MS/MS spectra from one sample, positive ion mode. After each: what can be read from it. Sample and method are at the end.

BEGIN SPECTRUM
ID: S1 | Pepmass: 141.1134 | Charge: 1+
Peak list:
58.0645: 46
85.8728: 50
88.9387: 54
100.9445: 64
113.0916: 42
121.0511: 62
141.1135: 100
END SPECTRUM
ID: Tentative composition C6H13N4+. Much of the strong signal is not assigned to this ion. Eluted at 731 s.

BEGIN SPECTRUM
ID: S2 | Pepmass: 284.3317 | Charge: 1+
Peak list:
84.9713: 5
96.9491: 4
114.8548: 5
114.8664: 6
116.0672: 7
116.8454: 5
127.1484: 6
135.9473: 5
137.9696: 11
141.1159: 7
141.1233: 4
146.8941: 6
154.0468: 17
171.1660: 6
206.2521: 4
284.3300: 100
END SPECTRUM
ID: Tentative composition C19H42N+. This scan alone may not settle the call. Eluted at 768 s.

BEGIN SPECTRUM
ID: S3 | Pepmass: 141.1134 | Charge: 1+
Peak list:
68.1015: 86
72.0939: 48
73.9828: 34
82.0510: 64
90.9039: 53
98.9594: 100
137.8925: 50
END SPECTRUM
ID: The ion is C6H13N4+. This scan alone may not settle the call. Much of the strong signal is not assigned to this ion. Eluted at 741 s.

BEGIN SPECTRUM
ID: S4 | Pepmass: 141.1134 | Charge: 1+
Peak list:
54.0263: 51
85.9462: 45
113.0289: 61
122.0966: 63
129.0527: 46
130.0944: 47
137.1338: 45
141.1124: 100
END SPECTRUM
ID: Tentative composition C6H13N4+. Much of the strong signal is not assigned to this ion. Eluted at 767 s.

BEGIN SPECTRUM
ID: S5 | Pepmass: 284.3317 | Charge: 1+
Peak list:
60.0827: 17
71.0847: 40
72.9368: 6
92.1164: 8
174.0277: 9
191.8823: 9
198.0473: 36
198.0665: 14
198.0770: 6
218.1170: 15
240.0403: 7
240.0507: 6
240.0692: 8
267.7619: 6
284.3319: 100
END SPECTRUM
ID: Tentative composition C19H42N+. Eluted at 770 s.

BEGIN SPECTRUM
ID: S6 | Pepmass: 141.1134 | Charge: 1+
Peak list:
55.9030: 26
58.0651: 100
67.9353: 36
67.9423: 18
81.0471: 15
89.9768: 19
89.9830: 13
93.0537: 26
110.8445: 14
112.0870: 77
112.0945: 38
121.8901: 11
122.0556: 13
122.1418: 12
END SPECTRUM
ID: Likely formula C6H12N4 ([M+H]+, ion C6H13N4+). Much of the strong signal is not assigned to this ion. Eluted at 726 s.

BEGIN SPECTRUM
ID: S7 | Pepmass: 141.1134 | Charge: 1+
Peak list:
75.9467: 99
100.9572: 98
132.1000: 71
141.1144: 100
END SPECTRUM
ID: Likely formula C6H12N4 ([M+H]+, ion C6H13N4+). Much of the strong signal is not assigned to this ion. Eluted at 750 s.

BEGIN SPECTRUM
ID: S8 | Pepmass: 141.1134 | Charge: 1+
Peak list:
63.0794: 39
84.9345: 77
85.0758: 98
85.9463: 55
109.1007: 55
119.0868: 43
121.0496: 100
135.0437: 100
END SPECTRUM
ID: Tentative composition C6H13N4+. Much of the strong signal is not assigned to this ion. Eluted at 737 s.

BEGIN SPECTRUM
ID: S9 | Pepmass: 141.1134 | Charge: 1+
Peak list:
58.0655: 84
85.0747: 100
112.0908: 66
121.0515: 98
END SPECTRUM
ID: Likely formula C6H12N4 ([M+H]+, ion C6H13N4+). Eluted at 734 s.

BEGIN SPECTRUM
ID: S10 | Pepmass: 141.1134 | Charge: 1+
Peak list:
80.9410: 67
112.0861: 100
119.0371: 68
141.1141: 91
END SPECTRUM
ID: Likely formula C6H12N4 ([M+H]+, ion C6H13N4+). Eluted at 748 s.

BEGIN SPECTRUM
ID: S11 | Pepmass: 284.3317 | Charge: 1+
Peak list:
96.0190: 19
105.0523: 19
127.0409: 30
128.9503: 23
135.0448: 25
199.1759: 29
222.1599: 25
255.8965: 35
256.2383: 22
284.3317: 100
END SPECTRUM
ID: Tentative composition C19H42N+. Much of the strong signal is not assigned to this ion. Eluted at 765 s.

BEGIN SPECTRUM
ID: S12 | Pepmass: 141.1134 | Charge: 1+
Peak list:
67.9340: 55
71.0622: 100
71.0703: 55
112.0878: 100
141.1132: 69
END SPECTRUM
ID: The ion is C6H13N4+. Much of the strong signal is not assigned to this ion. Eluted at 775 s.

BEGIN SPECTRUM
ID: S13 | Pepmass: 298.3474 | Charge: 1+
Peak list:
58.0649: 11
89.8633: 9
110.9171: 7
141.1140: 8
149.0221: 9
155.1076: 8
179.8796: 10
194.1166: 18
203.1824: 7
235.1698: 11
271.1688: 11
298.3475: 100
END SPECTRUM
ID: Tentative composition C20H44N+. Eluted at 724 s.

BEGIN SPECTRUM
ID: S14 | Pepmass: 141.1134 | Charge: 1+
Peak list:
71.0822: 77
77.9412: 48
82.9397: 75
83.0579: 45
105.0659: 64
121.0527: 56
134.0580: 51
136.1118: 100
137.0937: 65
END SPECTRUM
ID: Tentative composition C6H13N4+. Much of the strong signal is not assigned to this ion. Eluted at 722 s.

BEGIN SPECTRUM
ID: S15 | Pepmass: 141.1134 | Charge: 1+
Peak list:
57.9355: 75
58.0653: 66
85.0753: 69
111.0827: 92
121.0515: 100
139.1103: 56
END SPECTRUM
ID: The ion is C6H13N4+. Much of the strong signal is not assigned to this ion. Eluted at 739 s.

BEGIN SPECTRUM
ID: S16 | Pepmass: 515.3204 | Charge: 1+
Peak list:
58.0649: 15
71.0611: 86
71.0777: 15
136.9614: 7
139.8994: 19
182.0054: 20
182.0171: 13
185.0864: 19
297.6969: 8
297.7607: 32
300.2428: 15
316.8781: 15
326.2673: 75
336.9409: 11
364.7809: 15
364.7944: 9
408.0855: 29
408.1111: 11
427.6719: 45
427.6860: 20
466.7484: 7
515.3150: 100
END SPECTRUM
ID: Formula: undetermined. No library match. Eluted at 760 s.

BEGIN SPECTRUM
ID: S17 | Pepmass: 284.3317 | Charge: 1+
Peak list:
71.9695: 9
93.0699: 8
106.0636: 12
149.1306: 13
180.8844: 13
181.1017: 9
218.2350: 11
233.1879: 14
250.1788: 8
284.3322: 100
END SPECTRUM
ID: The ion is C19H42N+. This scan alone may not settle the call. Eluted at 762 s.

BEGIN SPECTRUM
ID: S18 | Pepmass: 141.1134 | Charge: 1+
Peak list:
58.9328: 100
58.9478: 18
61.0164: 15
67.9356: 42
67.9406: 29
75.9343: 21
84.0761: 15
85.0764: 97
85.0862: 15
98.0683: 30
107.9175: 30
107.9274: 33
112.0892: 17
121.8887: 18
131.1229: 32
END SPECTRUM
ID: Tentative composition C6H13N4+. Much of the strong signal is not assigned to this ion. Eluted at 759 s.

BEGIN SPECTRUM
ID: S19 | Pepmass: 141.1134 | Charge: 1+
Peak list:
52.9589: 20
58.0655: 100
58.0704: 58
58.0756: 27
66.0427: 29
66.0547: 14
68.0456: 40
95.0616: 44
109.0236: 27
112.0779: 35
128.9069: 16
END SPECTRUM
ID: Likely formula C6H12N4 ([M+H]+, ion C6H13N4+). Much of the strong signal is not assigned to this ion. Eluted at 724 s.

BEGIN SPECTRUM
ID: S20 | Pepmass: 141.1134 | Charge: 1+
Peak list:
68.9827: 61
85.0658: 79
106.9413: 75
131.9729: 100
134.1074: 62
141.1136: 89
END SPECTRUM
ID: Tentative composition C6H13N4+. Much of the strong signal is not assigned to this ion. Eluted at 729 s.

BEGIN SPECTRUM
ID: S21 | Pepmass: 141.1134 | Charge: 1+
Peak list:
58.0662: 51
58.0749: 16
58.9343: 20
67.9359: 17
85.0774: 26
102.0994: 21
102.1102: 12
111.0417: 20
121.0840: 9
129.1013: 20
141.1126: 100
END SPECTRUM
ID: The ion is C6H13N4+. This scan alone may not settle the call. Eluted at 779 s.

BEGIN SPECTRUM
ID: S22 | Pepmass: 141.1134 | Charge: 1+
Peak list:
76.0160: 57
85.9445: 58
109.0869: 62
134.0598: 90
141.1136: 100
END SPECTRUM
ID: Tentative composition C6H13N4+. Much of the strong signal is not assigned to this ion. Eluted at 754 s.

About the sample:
Organism or sample type: Bacillus subtilis
Acquired on: 6545 Q-TOF LC/MS
Preparation in this study: Culture extracts analysed by LC-MS/MS on an Agilent 6545 Q-TOF.
Sample: strain: NCIB 3610
Project: Bacillus subtilis 3610 TTC induction preliminary results v1
Repository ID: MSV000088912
